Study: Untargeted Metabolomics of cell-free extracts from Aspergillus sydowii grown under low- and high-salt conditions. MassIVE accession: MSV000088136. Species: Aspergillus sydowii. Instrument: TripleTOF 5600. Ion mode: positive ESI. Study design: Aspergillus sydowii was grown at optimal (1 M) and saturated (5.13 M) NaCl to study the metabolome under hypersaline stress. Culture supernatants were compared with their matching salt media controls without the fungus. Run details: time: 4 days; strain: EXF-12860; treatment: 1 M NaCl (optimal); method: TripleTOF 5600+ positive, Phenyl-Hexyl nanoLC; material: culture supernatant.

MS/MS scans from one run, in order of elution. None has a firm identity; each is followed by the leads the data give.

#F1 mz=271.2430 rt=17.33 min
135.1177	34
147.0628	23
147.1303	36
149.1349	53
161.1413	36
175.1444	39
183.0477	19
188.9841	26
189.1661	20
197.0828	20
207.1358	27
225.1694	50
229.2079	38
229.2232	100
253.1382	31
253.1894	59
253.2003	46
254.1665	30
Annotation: By mass alone: 135.1177 C10H15+. No confident formula. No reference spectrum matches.

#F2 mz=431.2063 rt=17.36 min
69.0324	5	C4H5O+
115.0524	8
117.0702	25	C9H9+
119.0863	100	C9H11+
129.0545	4	C6H9O3+
133.0648	11	C9H9O+
135.0777	22
135.0853	47
151.0832	9
237.1193	9
251.1368	6
273.1129	6	C16H17O4+
396.2519	11
413.1943	8	C24H29O6+ (H2O lost)
Annotation: Best ion formula, uncertain: C24H31O7+. Possibly formed in the source.

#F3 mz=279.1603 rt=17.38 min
149.0232	100	C8H5O3+
205.0864	13	C12H13O3+ (C4H10O lost)
221.1671	4
279.1573	9	C16H23O4+ (precursor)
Annotation: C16H23O4+; most likely C16H22O4 as [M+H]+. No structure assigned.
Chance of each structure for C16H22O4 [M+H]+: Dibutyl phthalate, CCCCOC(=O)c1ccccc1C(=O)OCCCC, p=0.30; Diisobutyl phthalate, CC(C)COC(=O)c1ccccc1C(=O)OCC(C)C, p=0.17; none of these, p=0.53

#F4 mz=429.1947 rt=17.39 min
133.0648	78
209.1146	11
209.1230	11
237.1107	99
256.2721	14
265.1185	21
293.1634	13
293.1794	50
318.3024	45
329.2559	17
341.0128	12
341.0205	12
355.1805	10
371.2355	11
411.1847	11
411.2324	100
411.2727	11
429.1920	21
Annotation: Best ion formula, uncertain: C24H29O7+. A better scan would help confirm this.

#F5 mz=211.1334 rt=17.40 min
81.0363	5
81.0729	3
91.0541	3	C7H7+
95.0872	5
111.0804	7	C7H11O+
119.0860	4	C9H11+ (C3H8O3 lost)
131.0871	4	C10H11+ (C2H8O3 lost)
133.0996	4
147.1215	4
157.0992	3
165.1316	4
175.1157	12
175.1475	8
193.1224	65	C12H17O2+ (H2O lost)
193.1578	5
211.1345	100	C12H19O3+ (precursor)
Annotation: C12H19O3+; most likely C12H18O3 as [M+H]+. No structure assigned.

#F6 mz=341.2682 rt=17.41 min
116.0725	5
137.0978	8
161.0975	5	C11H13O+
167.1025	10
182.1190	13
209.1490	5
235.1769	9
259.2437	7	C19H31+ (CH6O4 lost)
277.2664	4
287.2330	8
295.1241	20
295.1596	6
295.2009	8
305.2305	5
305.2512	26
323.1679	6
323.2582	100	C20H35O3+ (H2O lost)
341.2705	12	C20H37O4+ (precursor)
Annotation: C20H37O4+; most likely C20H36O4 as [M+H]+. No structure assigned.

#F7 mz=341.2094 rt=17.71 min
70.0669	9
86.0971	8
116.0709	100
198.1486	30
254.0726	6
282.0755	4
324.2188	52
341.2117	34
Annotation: By mass alone: 116.0709 C5H10NO2+, 86.0971 C5H12N+. No confident formula. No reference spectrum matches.

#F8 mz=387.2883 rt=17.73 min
319.2455	7
337.2539	11	C24H33O+ (CH6O2 lost)
369.2790	100	C25H37O2+ (H2O lost)
387.2894	30	C25H39O3+ (precursor)
Annotation: Likely Cholic Acid, Methyl Ester, COC(=O)CCC(C)C1CCC2C3C(O)CC4CC(O)CCC4(C)C3CC(O)C12C or a close isomer (C25H42O5, [M+H-2H2O]+). Likely class: Steroids and steroid derivatives.
Chance of each structure for C25H42O5 [M+H-2H2O]+: Cholic Acid, Methyl Ester, COC(=O)CCC(C)C1CCC2C3C(O)CC4CC(O)CCC4(C)C3CC(O)C12C, p=0.47; Homocholic acid, CC(CCCC(=O)O)C1CCC2C3C(O)CC4CC(O)CCC4(C)C3CC(O)C12C, p=0.05; none of these, p=0.48

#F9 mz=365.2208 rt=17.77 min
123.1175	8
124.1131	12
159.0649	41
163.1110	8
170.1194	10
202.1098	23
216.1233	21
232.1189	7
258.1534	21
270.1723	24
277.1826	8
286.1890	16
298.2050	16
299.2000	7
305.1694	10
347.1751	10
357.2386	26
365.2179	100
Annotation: By mass alone: 124.1131 C8H14N+, 123.1175 C9H15+. No confident formula. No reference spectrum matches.

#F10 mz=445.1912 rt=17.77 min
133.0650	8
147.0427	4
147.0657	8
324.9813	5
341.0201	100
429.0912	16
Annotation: Reads as siloxane background ion.

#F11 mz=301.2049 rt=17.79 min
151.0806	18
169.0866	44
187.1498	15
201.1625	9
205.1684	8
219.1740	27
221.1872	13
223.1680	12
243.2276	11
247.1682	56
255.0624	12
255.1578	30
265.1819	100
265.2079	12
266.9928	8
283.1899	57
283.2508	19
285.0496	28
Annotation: No confident formula. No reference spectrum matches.

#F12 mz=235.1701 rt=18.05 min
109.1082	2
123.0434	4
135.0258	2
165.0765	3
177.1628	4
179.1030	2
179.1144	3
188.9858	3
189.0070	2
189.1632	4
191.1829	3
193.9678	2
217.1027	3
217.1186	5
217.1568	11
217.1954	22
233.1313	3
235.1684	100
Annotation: The ion is C15H23O2+.

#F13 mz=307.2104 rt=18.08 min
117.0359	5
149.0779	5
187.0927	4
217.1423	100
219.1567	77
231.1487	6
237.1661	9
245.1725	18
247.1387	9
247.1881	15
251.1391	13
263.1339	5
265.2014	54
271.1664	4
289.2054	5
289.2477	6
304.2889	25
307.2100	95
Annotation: Mass differences fit C2H2O to 265.2014, C2H4O2 to 247.1881. No confident formula. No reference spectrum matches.

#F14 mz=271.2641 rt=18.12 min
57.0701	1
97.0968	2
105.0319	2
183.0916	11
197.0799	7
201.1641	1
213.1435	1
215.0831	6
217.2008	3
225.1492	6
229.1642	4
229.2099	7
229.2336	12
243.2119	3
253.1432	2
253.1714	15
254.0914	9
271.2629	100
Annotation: Best ion formula, uncertain: C17H35O2+. A better scan would help confirm this.

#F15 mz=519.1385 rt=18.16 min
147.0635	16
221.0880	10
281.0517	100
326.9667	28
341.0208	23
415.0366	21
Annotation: Reads as siloxane background ion.

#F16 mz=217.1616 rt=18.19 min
57.0724	6
69.0715	27
71.0507	6
85.1027	8
89.0612	13
111.0451	9
111.1170	100	C8H15+
128.9532	6
129.0708	25	C10H9+ (C5H12O lost)
129.1270	47	C8H17O+ (C7H4 lost)
147.0795	10	C10H11O+ (C5H10 lost)
155.0704	19
157.0963	4
159.1347	5
173.0809	36
199.1081	8
199.1707	33
Annotation: Best ion formula, uncertain: C15H21O+.

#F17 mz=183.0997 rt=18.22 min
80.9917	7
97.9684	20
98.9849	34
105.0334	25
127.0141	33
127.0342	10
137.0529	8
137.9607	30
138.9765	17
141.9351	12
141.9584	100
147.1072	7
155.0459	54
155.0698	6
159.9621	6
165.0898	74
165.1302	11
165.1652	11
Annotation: Mass differences fit H2O to 165.0898. No confident formula. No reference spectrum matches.

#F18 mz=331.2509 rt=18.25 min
86.0957	8
113.0596	34	C6H9O2+
113.0972	9	C7H13O+
139.1080	10
147.1082	8
185.1100	8
185.1282	14
196.1401	8
201.1879	7
259.2106	10
273.1290	9
277.2062	14
277.2221	20
285.2776	8
295.2277	100	C18H31O3+ (2 H2O lost)
313.0387	9
313.1634	11
313.2472	6
Annotation: Best ion formula, uncertain: C18H35O5+. A better scan would help confirm this.

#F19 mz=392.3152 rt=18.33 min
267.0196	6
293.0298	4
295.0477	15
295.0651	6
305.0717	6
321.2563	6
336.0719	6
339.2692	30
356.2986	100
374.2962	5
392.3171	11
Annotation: Best ion formula, uncertain: C24H42NO3+. This ion alone may not settle the call.

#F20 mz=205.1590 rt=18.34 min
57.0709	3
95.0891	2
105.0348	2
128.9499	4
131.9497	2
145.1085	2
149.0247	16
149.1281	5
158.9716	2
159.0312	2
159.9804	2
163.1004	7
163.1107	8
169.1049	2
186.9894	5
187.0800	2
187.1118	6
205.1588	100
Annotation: Best ion formula, uncertain: C14H21O+.

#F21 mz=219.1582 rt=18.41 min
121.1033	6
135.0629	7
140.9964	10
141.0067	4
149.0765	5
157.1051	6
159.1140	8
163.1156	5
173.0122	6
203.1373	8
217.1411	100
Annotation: Best ion formula, uncertain: C11H23O4+. Possibly formed in the source.

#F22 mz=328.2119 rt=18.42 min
143.0928	4
163.1210	5
191.1077	10
199.0535	5
203.1837	6
229.1611	21
237.1092	10
247.1696	23	C16H23O2+ (CH7NO3 lost)
257.1490	10
265.1797	10	C16H25O3+ (CH5NO2 lost)
275.1659	72	C17H23O3+ (2 H2O + NH3 lost)
293.1736	100	C17H25O4+ (H2O + NH3 lost)
293.2041	10
311.1855	26	C17H27O5+ (NH3 lost)
Annotation: Best ion formula, uncertain: C17H30NO5+.

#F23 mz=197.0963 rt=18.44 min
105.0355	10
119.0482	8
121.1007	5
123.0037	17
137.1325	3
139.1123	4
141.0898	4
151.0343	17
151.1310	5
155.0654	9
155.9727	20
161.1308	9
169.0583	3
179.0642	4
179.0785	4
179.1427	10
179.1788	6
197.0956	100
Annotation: Best ion formula, uncertain: C14H13O+. The call may need more than this one scan.

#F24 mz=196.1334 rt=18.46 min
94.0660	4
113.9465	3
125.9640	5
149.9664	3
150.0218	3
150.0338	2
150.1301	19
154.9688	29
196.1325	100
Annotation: Best ion formula, uncertain: C11H18NO2+.

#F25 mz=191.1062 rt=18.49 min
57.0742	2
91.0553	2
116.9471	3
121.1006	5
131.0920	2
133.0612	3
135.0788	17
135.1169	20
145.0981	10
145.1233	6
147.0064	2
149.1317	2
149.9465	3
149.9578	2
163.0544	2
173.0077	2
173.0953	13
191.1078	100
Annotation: C12H15O2+; most likely C12H14O2 as [M+H]+. No structure assigned.
